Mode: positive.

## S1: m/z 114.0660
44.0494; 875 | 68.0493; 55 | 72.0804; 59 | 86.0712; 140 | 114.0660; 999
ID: Likely Creatinine, CN1CC(=O)NC1=N (C4H7N3O, [M+H]+). Class: Carboxylic acids and derivatives. Observed at 102 s. Collision energy 50.
Candidates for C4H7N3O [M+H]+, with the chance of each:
  Creatinine, CN1CC(=O)NC1=N: 0.86
  other: 0.14
Fragment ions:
  44.0494 C2H6N+ loss of C2H2N2O
  86.0712 C3H8N3+ loss of CO
  114.0660 precursor

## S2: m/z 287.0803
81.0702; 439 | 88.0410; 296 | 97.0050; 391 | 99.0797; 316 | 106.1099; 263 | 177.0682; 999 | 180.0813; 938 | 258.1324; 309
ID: Tentative composition C9H21O6P2+. Observed at 103 s. Collision energy 50.
Candidates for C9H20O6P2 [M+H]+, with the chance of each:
  CCC1(COP(C)(=O)OC)COP(C)(=O)OC1: 0.37
  other: 0.63
Fragment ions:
  81.0702 C6H9+
  97.0050 CH6O3P+ loss of C8H15O3P
  99.0797 C6H11O+ loss of C3H10O5P2
  177.0682 C7H14O3P+ loss of C2H7O3P

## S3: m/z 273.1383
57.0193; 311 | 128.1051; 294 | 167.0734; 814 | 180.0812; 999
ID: Ion formula C19H17N2+; adduct and structure open. This scan alone may not settle the call. Observed at 103 s. Collision energy 50.
Candidates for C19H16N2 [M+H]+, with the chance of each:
  9-(2-pyridin-2-ylethyl)carbazole, c1ccc(CCn2c3ccccc3c3ccccc32)nc1: 0.07
  9-(2-pyridin-4-ylethyl)carbazole, c1ccc2c(c1)c1ccccc1n2CCc1ccncc1: 0.05
  other: 0.88
Fragment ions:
  167.0734 C12H9N+•
  180.0812 C13H10N+ loss of C6H7N

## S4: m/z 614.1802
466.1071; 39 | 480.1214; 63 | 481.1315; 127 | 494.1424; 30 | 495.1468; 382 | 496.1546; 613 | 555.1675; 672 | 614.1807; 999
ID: Tentative composition C22H32N9O8S2+. This ion alone may not settle the call. Observed at 104 s. Collision energy 50.
Fragment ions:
  481.1315 C19H25N6O5S2+ loss of C3H7N3O3
  495.1468 C20H27N6O5S2+ loss of C2H5N3O3
  496.1546 C18H26N9O4S2+ loss of C4H6O4
  614.1807 precursor

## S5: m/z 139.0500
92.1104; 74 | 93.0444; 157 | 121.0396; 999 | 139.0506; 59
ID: [M+H]+ of C6H6N2O2; best candidate, uncertain: Urocanic acid, O=C(O)C=Cc1cnc[nH]1. Observed at 103 s. Collision energy 50.
Candidates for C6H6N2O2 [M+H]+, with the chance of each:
  Urocanic acid, O=C(O)C=Cc1cnc[nH]1: 0.52
  2-aminonicotinic acid, Nc1ncccc1C(=O)O: 0.04
  other: 0.44
Fragment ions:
  93.0444 C5H5N2+ loss of CH2O2
  121.0396 C6H5N2O+ loss of H2O
  139.0506 precursor

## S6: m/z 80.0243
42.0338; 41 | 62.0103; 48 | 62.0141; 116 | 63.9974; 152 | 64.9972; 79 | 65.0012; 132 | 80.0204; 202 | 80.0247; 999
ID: Ion formula C2H7OS+; adduct and structure open. What was isolated is the M+1 isotope of that ion. Observed at 104 s. Collision energy 50.

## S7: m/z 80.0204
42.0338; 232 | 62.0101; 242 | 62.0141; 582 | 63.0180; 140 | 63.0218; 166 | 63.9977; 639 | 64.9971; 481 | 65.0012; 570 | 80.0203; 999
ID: Neutral losses: H2O to 62.0101. The spectrum may be mixed. Observed at 102 s. Collision energy 50.

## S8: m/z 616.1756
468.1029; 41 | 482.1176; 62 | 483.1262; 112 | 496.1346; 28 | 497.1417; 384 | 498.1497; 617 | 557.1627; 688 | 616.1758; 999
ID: Tentative formulas, best first: C28H30N3O13+ 0.24. Observed at 105 s. Collision energy 50.

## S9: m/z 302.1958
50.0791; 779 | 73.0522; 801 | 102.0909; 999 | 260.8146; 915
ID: Tentative composition C15H28NO5+. This scan alone may not settle the call. Observed at 106 s. Collision energy 50.
Fragment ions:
  102.0909 C5H12NO+

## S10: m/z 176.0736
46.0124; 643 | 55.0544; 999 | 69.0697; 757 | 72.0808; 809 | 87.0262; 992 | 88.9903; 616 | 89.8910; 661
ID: Ion C7H14NO2S+, likely [M+H]+ of C7H13NO2S; structure open. Observed at 101 s. Collision energy 50.
Candidates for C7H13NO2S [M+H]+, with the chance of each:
  2-propyl-1,3-thiazolidine-4-carboxylic acid, CCCC1NC(C(=O)O)CS1: 0.12
  other: 0.88
Fragment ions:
  55.0544 C4H7+ loss of C3H7NO2S
  69.0697 C5H9+ loss of C2H5NO2S
  72.0808 C4H10N+ loss of C3H4O2S
  87.0262 C4H7S+ loss of C3H7NO2

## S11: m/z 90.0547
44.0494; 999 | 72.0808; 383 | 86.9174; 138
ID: Ion C3H8NO2+, likely [M+H]+ of C3H7NO2; structure open. Observed at 103 s. Collision energy 50.
Candidates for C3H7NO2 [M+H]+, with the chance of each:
  Alanine, CC(N)C(=O)O: 0.11
  Sarcosine, CNCC(=O)O: 0.04
  other: 0.85
Fragment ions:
  44.0494 C2H6N+ loss of CH2O2

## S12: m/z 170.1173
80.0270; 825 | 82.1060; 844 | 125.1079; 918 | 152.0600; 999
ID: Ion formula C9H16NO2+; adduct and structure open. Much of the strong signal is not assigned to this ion. Observed at 103 s. Collision energy 50.

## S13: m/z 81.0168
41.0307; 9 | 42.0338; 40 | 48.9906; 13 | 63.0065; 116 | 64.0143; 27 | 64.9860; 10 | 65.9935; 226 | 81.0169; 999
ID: Neutral losses: H2O to 63.0065. Small ions: 42.0338 C2H4N+. Observed at 104 s. Collision energy 50.

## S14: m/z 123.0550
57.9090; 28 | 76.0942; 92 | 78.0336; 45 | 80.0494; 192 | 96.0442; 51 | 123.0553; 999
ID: Tentatively Nicotinamide, NC(=O)c1cccnc1 or a related isomer (C6H6N2O, [M+H]+). Observed at 104 s. Collision energy 50.
Candidates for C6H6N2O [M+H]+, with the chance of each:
  Nicotinamide, NC(=O)c1cccnc1: 0.48
  Isonicotinamide, NC(=O)c1ccncc1: 0.14
  4H-pyrrolo[1,2-e][1,2,5]oxadiazine, C1=NOc2cccn2C1: 0.03
  other: 0.35
Fragment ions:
  78.0336 C5H4N+ loss of CH3NO
  80.0494 C5H6N+ loss of HNCO
  96.0442 C5H6NO+ loss of HCN
  123.0553 precursor

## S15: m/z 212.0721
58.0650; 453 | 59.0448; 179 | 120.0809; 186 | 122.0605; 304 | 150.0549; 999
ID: Small ions: 58.0650 C3H8N+. Observed at 105 s. Collision energy 50.

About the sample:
MS platform: Thermo Orbitrap Exploris 240
Run type: pooled QC
Run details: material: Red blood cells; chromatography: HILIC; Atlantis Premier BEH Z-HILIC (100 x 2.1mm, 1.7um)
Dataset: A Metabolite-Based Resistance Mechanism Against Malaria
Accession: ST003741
